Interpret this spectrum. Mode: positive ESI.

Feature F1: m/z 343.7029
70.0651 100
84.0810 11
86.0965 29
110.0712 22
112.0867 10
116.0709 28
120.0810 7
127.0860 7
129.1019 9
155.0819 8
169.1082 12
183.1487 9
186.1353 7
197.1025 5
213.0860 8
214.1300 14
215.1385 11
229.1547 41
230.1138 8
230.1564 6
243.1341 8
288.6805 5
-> Fragments with one fitting formula: 120.0810 C8H10N+, 116.0709 C5H10NO2+, 112.0867 C5H10N3+, 110.0712 C5H8N3+, 86.0965 C5H12N+, 84.0810 C5H10N+, 70.0651 C4H8N+. Often a marker: 110.0712 (histidine immonium), 86.0965 (leucine or isoleucine immonium), 70.0651 (proline immonium); isomers are possible. RT = 4.5 min

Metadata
Sample origin: Burkholderia
Instrument: impact
Strain: Burkholderia cenocepacia J2315
Extract: solid-phase extraction
Time: 24 h
Medium: LB
Study: Burkholderia trimethoprim LB
